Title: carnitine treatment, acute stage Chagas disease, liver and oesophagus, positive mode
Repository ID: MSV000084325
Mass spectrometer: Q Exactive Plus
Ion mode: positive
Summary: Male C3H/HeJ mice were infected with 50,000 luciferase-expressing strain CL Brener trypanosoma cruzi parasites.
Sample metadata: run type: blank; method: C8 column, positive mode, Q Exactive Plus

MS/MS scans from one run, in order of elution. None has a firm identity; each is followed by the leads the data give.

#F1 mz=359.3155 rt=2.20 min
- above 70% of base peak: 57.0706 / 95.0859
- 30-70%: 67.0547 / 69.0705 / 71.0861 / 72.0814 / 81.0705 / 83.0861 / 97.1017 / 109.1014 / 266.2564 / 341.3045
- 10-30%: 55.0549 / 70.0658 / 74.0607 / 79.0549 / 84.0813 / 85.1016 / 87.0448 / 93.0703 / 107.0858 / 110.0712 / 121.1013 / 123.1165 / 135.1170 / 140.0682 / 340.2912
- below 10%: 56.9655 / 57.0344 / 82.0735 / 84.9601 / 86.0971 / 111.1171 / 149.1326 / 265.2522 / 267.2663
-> Small ions: 149.1326 C11H17+, 135.1170 C10H15+, 121.1013 C9H13+, 111.1171 C8H15+, 110.0712 C5H8N3+, 109.1014 C8H13+, 107.0858 C8H11+, 97.1017 C7H13+, 95.0859 C7H11+, 93.0703 C7H9+, 87.0448 C4H7O2+, 86.0971 C5H12N+, 85.1016 C6H13+, 84.0813 C5H10N+, 83.0861 C6H11+, 81.0705 C6H9+, 79.0549 C6H7+, 74.0607 C3H8NO+, 72.0814 C4H10N+, 71.0861 C5H11+, 70.0658 C4H8N+, 69.0705 C5H9+, 67.0547 C5H7+. Often a marker: 70.0658 (proline immonium); isomers are possible.

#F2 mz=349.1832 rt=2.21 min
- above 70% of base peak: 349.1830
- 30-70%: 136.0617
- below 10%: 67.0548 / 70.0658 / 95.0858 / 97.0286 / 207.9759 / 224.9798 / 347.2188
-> Tentative composition C14H30NaO8+. Another ion of the same compound would help confirm this.

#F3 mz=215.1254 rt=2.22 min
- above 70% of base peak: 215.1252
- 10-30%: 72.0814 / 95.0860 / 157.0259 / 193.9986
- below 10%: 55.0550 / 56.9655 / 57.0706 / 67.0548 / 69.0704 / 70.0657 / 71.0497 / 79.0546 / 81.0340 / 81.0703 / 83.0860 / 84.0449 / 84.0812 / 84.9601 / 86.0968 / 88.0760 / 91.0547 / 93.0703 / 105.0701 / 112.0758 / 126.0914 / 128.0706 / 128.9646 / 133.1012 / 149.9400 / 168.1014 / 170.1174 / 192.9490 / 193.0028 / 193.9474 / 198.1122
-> Small ions: 86.0968 C5H12N+, 84.0812 C5H10N+, 70.0657 C4H8N+. Often a marker: 86.0968 (leucine or isoleucine immonium), 84.0812 (lysine or pipecolate immonium), 70.0657 (proline immonium); isomers are possible.

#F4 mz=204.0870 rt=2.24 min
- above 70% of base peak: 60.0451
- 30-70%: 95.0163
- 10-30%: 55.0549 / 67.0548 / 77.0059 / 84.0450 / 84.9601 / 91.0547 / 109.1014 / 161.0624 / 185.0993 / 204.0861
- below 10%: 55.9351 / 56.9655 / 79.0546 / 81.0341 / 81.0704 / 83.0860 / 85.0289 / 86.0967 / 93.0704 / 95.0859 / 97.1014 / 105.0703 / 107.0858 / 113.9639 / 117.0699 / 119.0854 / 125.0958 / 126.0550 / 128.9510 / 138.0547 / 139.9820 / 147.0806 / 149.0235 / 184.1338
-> Ion formula C8H14NO5+; adduct and structure open. This scan alone may not settle the call.
Ranked candidates for C8H15NO6 [M+H-H2O]+: 0.09 N-Acetyl-glucopyranosylamine, CC(=O)NC1OC(CO)C(O)C(O)C1O; 0.03 N-acetylglucosamine, CC(=O)NC1C(O)OC(CO)C(O)C1O; 0.88 something else
Annotated peaks: 55.0549 C4H7+; 60.0451 C2H6NO+; 67.0548 C5H7+; 79.0546 C6H7+; 81.0341 C5H5O+; 81.0704 C6H9+; 83.0860 C6H11+; 84.0450 C4H6NO+; 85.0289 C4H5O2+; 86.0967 C5H12N+; 91.0547 C7H7+; 93.0704 C7H9+; 95.0859 C7H11+; 97.1014 C7H13+; 126.0550 C6H8NO2+ (loss of C2H6O3); 138.0547 C7H8NO2+ (loss of CH6O3); 204.0861 C8H14NO5+ precursor

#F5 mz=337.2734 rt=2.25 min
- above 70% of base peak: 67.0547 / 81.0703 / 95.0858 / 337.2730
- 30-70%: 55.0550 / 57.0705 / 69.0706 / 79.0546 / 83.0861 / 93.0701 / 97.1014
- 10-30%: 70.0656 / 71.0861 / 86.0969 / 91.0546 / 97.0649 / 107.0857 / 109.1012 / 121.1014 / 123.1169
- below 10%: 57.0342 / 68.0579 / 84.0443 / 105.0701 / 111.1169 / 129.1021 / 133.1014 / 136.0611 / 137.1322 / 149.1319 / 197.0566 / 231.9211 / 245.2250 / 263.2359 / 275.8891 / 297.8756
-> Small ions: 133.1014 C10H13+, 129.1021 C6H13N2O+, 123.1169 C9H15+, 121.1014 C9H13+, 111.1169 C8H15+, 109.1012 C8H13+, 107.0857 C8H11+, 105.0701 C8H9+, 97.1014 C7H13+, 97.0649 C6H9O+, 95.0858 C7H11+, 93.0701 C7H9+, 91.0546 C7H7+, 86.0969 C5H12N+, 84.0443 C4H6NO+, 83.0861 C6H11+, 81.0703 C6H9+, 79.0546 C6H7+, 71.0861 C5H11+, 70.0656 C4H8N+, 67.0547 C5H7+, 57.0705 C4H9+. Often a marker: 70.0656 (proline immonium); isomers are possible.

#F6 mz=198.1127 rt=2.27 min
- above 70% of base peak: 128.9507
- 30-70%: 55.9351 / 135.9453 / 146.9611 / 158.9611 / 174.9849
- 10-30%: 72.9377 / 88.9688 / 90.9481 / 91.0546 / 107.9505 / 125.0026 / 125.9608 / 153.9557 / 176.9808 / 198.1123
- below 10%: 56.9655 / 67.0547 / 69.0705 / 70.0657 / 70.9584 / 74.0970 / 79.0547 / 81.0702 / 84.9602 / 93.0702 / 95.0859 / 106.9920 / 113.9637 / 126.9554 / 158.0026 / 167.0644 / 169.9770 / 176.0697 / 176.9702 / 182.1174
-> Tentative composition C10H16NO3+. This scan alone may not settle the call. Some main peaks are unassigned, so the spectrum may be mixed.

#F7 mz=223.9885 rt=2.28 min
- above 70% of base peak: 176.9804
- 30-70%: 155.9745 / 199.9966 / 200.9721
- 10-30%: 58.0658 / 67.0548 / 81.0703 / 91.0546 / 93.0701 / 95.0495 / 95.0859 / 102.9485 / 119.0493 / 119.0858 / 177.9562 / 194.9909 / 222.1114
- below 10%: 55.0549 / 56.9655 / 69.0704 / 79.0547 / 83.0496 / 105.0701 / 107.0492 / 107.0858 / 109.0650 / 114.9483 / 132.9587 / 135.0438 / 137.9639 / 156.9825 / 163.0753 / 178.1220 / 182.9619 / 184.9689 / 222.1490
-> Likely inorganic or metal-containing ion. This scan alone may not settle the call.

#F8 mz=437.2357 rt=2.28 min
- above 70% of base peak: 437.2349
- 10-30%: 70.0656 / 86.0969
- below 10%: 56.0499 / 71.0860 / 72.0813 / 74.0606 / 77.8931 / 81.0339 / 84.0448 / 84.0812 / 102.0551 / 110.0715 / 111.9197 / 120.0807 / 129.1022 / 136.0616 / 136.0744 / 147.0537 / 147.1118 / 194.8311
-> Small ions: 136.0616 C5H6N5+, 129.1022 C6H13N2O+, 120.0807 C8H10N+, 110.0715 C5H8N3+, 102.0551 C4H8NO2+, 86.0969 C5H12N+, 84.0812 C5H10N+, 84.0448 C4H6NO+, 81.0339 C5H5O+, 74.0606 C3H8NO+, 72.0813 C4H10N+, 71.0860 C5H11+, 70.0656 C4H8N+, 56.0499 C3H6N+. Often a marker: 136.0616 (protonated adenine), 120.0807 (phenylalanine immonium), 110.0715 (histidine immonium); isomers are possible.

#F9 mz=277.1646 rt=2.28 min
- above 70% of base peak: 81.0703
- 30-70%: 67.0548 / 69.0704 / 79.0546 / 93.0701 / 95.0857 / 97.0651 / 99.0808 / 125.0596 / 143.0702 / 149.0231 / 213.9222
- 10-30%: 55.0549 / 55.9351 / 56.9654 / 57.0342 / 57.0706 / 71.0861 / 91.0546 / 105.0700 / 107.0854 / 109.1012 / 117.0700 / 117.0909 / 119.0854 / 120.0806 / 121.1012 / 123.1166 / 133.1014 / 135.1015 / 135.1169 / 219.0568 / 234.9506 / 236.9388 / 254.9101 / 272.9207
-> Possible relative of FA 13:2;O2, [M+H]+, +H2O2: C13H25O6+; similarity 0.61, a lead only. Candidate ion formulas, none certain: C13H25O6+, score 0.78. Top candidate: [M+H]+ of C13H24O6. Assuming C13H25O6+: fragments: 143.0702 C7H11O3+, 135.1169 C10H15+, 135.1015 C6H15O3+, 133.1014 C10H13+, 125.0596 C7H9O2+, 123.1166 C9H15+, 121.1012 C9H13+, 119.0854 C9H11+, 117.0909 C6H13O2+, 117.0700 C9H9+, 109.1012 C8H13+, 107.0854 C8H11+, 105.0700 C8H9+, 99.0808 C6H11O+, 97.0651 C6H9O+, 95.0857 C7H11+, 93.0701 C7H9+, 91.0546 C7H7+, 81.0703 C6H9+, 79.0546 C6H7+, 71.0861 C5H11+, 69.0704 C5H9+, 67.0548 C5H7+, 57.0706 C4H9+, 57.0342 C3H5O+, 55.0549 C4H7+.

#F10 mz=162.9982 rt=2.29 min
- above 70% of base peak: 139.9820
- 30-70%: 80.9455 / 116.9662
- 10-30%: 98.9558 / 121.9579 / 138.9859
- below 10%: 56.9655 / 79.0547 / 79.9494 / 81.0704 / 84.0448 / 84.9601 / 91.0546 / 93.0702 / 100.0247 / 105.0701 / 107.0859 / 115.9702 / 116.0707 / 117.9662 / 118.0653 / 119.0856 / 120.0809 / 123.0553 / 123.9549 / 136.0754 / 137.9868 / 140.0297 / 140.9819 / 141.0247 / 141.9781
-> Likely inorganic or metal-containing ion.

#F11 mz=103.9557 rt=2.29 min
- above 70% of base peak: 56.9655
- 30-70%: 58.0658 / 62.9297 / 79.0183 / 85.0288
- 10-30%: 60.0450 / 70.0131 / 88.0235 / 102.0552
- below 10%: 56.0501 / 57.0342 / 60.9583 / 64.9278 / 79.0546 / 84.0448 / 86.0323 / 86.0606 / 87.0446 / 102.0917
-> No confident match or formula.

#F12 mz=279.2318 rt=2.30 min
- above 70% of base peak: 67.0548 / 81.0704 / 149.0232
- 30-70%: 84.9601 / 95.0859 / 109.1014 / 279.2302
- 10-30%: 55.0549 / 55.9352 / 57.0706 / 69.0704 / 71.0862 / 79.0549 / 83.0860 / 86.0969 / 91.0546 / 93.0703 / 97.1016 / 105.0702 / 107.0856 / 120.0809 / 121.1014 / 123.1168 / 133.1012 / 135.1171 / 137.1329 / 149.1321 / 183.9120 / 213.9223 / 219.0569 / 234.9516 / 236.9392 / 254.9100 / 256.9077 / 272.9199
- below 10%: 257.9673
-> Small ions: 137.1329 C10H17+, 135.1171 C10H15+, 133.1012 C10H13+, 123.1168 C9H15+, 121.1014 C9H13+, 109.1014 C8H13+, 107.0856 C8H11+, 105.0702 C8H9+, 97.1016 C7H13+, 95.0859 C7H11+, 93.0703 C7H9+, 91.0546 C7H7+, 86.0969 C5H12N+, 83.0860 C6H11+, 81.0704 C6H9+, 79.0549 C6H7+, 71.0862 C5H11+, 69.0704 C5H9+, 67.0548 C5H7+. Often a marker: 91.0546 (benzyl or tropylium); isomers are possible.

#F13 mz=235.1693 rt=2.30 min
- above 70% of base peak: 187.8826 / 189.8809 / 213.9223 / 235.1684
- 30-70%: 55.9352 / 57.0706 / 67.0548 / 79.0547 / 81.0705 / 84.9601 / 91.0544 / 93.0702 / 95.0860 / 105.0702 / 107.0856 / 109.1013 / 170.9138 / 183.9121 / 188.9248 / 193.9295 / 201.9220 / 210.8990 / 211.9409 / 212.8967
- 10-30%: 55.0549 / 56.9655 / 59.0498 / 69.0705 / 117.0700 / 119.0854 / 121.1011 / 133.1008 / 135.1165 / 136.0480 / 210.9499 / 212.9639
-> Small ions: 121.1011 C9H13+, 119.0854 C9H11+, 117.0700 C9H9+, 109.1013 C8H13+, 107.0856 C8H11+, 105.0702 C8H9+, 95.0860 C7H11+, 93.0702 C7H9+, 91.0544 C7H7+, 81.0705 C6H9+, 79.0547 C6H7+, 69.0705 C5H9+, 67.0548 C5H7+, 59.0498 C3H7O+, 55.0549 C4H7+. Often a marker: 91.0544 (benzyl or tropylium); isomers are possible.

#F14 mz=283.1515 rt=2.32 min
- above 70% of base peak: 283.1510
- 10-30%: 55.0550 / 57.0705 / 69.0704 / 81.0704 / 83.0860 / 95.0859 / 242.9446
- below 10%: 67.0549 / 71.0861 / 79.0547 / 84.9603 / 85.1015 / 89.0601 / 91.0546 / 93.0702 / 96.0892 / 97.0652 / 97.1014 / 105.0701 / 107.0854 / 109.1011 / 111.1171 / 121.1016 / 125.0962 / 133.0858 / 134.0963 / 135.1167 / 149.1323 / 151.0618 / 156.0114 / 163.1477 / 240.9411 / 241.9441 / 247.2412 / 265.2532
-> Tentative composition C13H24NaO5+. Another ion of the same compound would help confirm this.
Annotated peaks: 55.0550 C4H7+; 57.0705 C4H9+; 67.0549 C5H7+; 69.0704 C5H9+; 71.0861 C5H11+; 79.0547 C6H7+; 81.0704 C6H9+; 83.0860 C6H11+; 85.1015 C6H13+; 89.0601 C4H9O2+; 91.0546 C7H7+; 93.0702 C7H9+; 95.0859 C7H11+; 97.0652 C6H9O+; 97.1014 C7H13+; 105.0701 C8H9+; 107.0854 C8H11+; 109.1011 C8H13+; 111.1171 C8H15+; 121.1016 C9H13+; 125.0962 C8H13O+; 133.0858 C6H13O3+; 135.1167 C10H15+; 149.1323 C11H17+; 163.1477 C12H19+; 283.1510 C13H24NaO5+ precursor

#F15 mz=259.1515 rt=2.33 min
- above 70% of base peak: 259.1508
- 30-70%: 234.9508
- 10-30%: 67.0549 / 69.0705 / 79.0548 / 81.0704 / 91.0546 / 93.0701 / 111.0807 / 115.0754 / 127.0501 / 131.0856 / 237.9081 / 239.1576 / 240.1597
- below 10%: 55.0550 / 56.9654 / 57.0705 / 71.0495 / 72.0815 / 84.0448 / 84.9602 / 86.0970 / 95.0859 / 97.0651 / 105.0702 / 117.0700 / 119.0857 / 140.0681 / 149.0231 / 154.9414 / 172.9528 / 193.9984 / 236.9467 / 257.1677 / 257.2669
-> Small ions: 131.0856 C10H11+, 119.0857 C9H11+, 117.0700 C9H9+, 105.0702 C8H9+, 95.0859 C7H11+, 93.0701 C7H9+, 91.0546 C7H7+, 86.0970 C5H12N+, 84.0448 C4H6NO+, 81.0704 C6H9+, 79.0548 C6H7+, 69.0705 C5H9+, 67.0549 C5H7+, 57.0705 C4H9+. Often a marker: 91.0546 (benzyl or tropylium); isomers are possible.

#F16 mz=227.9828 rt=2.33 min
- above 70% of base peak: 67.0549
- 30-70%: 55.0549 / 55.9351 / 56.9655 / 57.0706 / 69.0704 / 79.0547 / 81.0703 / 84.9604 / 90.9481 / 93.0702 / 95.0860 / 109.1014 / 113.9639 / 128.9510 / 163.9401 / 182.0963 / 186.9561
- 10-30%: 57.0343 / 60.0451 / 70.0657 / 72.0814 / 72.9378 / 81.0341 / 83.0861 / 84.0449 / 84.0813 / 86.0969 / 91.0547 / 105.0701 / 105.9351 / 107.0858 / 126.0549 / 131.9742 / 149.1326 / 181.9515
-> Probably not a sample metabolite as such: iron adduct ion, FeC6H8N2O4+. This scan alone may not settle the call.
